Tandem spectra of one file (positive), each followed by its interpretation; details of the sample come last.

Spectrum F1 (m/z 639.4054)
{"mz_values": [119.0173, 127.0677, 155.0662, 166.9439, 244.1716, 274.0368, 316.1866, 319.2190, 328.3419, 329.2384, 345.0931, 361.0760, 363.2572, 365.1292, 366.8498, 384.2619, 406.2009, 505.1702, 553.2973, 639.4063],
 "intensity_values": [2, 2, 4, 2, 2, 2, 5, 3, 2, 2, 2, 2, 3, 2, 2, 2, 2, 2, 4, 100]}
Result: Best ion formula, uncertain: C33H60NaO10+. Another ion of the same compound would help confirm this. It comes off at 6.4 min.

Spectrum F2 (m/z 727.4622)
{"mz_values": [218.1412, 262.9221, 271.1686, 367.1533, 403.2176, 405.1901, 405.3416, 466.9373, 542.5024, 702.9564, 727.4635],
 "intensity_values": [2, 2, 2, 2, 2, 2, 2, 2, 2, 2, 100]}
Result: The ion is C37H68NaO12+. Another ion of the same compound would help confirm this. It comes off at 6.4 min.

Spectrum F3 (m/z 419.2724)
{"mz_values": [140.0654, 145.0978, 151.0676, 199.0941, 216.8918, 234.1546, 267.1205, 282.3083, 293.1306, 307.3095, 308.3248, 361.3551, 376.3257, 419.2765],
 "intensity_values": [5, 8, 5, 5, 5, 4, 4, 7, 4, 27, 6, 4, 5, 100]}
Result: Best ion formula, uncertain: C23H40NaO5+. Another ion of the same compound would help confirm this. It comes off at 6.6 min.

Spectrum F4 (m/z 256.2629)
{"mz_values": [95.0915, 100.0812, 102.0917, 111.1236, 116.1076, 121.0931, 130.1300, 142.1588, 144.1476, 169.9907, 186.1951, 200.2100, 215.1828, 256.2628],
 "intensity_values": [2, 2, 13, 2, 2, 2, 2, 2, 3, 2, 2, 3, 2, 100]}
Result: Best ion formula, uncertain: C16H34NO+. It comes off at 7.0 min.

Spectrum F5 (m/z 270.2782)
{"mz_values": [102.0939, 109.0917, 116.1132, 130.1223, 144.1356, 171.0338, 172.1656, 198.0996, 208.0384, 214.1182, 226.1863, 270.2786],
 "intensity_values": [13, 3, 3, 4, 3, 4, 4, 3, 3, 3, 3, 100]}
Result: Best ion formula, uncertain: C17H36NO+. A better scan would help confirm this. It comes off at 7.2 min.

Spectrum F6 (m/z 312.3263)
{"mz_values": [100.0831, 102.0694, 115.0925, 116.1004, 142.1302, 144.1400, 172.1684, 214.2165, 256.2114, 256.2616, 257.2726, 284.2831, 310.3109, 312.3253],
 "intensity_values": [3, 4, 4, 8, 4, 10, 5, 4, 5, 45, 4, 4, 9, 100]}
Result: Ion C20H42NO+, likely [M+H]+ of C20H41NO; structure open. Confidence 0.72. It comes off at 7.8 min.
Assigned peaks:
- 312.3253 precursor
- 256.2616 C16H34NO+
- 214.2165 C13H28NO+
- 172.1684 C10H22NO+

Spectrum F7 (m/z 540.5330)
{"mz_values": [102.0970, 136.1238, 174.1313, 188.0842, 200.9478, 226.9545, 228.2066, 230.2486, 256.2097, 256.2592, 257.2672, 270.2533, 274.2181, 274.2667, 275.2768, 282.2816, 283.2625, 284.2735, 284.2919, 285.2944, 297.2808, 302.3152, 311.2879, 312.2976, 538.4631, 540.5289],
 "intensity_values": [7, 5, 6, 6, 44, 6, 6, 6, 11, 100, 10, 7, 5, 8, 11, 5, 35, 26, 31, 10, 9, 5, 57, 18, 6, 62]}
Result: Best ion formula, uncertain: C34H70NO3+. A better scan would help confirm this. Much of the strong signal is not assigned to this ion. It comes off at 7.9 min.

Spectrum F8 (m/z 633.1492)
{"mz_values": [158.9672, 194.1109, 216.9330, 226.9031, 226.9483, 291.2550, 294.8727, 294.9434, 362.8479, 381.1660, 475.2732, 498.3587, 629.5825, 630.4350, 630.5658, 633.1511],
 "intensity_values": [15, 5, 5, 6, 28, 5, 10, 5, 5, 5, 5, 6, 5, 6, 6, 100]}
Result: Likely siloxane background ion. A better scan would help confirm this. Confidence 0.93. It comes off at 8.1 min.

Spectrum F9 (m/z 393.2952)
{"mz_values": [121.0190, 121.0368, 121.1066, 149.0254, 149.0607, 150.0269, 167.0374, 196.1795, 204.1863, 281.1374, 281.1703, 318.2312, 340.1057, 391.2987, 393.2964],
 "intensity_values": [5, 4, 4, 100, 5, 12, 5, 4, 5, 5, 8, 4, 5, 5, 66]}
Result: Best ion formula, uncertain: C22H42NaO4+. A better scan would help confirm this. Much of the strong signal is not assigned to this ion. It comes off at 8.1 min.

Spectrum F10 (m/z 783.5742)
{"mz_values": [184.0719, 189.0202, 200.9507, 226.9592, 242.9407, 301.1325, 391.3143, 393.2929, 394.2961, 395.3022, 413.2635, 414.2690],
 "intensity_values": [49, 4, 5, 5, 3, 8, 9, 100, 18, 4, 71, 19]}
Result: A weak lead: PC 36:4, C44H80NO8P, [M+H]+. What was isolated is the M+1 isotope of that ion. Confidence 0.68. It comes off at 8.2 min.

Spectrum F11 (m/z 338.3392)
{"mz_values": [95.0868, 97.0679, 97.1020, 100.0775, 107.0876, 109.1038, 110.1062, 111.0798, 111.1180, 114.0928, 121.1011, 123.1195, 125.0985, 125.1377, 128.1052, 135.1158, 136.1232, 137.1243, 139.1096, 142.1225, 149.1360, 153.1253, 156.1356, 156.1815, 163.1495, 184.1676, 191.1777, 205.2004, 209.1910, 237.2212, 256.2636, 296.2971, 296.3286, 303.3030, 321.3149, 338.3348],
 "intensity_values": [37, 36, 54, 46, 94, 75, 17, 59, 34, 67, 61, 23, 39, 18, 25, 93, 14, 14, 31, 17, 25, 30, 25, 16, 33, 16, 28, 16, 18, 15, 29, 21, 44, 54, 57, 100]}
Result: Losses from the precursor: NH3 to 321.3149, H2O + NH3 to 303.3030, C2H2O to 296.3286. Low-mass fragments fit 121.1011 C9H13+, 111.1180 C8H15+, 97.1020 C7H13+, 95.0868 C7H11+. It comes off at 8.3 min.

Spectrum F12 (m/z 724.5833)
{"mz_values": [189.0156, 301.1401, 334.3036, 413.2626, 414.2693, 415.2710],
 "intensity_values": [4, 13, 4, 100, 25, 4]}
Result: Ion C44H79NNaO5+, likely [M+Na]+ of C44H79NO5; structure open. A better scan would help confirm this. Confidence 0.83. It comes off at 8.3 min.
Structure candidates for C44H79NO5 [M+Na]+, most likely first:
- 0.38 Aramchol, CCCCCCCCCCCCCCCCCCCC(=O)NC1CCC2(C)C(C1)CC(O)C1C2CC(O)C2(C)C(C(C)CCC(=O)O)CCC12
- 0.62 not listed
Assigned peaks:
- 413.2626 C24H38NaO4+
- 189.0156 C8H6NaO4+

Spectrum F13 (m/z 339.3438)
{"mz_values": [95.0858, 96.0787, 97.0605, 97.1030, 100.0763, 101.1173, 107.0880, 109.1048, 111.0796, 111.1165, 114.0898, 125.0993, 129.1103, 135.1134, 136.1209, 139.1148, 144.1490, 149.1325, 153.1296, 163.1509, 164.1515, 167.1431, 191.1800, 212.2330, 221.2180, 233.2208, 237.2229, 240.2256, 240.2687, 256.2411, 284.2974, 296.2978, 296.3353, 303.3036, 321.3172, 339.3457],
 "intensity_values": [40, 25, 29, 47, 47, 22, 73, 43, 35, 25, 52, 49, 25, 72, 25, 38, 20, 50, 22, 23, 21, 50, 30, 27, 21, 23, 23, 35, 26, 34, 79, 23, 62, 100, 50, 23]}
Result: Best ion formula, uncertain: C22H44NO+. What was isolated is the M+1 isotope of that ion. It comes off at 8.3 min.

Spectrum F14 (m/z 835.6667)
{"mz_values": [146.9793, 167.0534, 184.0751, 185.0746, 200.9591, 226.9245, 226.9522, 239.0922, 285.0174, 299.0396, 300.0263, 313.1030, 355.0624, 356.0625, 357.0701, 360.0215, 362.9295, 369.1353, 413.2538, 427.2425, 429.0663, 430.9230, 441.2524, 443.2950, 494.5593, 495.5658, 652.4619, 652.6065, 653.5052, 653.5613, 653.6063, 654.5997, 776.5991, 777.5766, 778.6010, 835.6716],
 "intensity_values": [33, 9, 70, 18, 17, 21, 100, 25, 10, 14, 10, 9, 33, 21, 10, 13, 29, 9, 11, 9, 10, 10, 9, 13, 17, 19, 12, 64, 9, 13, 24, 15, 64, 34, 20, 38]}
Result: Best ion formula, uncertain: C49H92N2O6P+. It comes off at 8.4 min.

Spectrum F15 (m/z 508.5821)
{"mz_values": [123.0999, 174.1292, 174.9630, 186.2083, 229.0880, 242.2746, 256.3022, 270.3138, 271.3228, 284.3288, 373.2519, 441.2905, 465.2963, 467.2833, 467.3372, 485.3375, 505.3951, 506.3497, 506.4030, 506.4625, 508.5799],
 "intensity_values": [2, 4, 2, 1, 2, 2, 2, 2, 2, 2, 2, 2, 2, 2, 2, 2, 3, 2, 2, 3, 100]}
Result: The ion is C35H74N+. A better scan would help confirm this. It comes off at 8.5 min.

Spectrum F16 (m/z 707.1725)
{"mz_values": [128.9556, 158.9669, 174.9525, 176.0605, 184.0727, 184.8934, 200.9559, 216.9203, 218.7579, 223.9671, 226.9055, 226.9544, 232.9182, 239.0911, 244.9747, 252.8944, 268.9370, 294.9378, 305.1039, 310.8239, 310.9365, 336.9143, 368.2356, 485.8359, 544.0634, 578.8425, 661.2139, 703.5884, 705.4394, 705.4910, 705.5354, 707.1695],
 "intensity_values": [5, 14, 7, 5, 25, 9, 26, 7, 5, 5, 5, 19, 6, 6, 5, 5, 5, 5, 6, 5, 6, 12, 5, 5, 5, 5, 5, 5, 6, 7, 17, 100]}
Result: Likely siloxane background ion. A better scan would help confirm this. Confidence 0.93. It comes off at 8.6 min.

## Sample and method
Source given for the study: animalia
Mass spectrometer: maXis
Preparation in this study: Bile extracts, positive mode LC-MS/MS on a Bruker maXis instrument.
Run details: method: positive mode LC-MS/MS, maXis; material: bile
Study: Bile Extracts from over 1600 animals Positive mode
Keywords: Bile Acids, Animals, Bile Salts
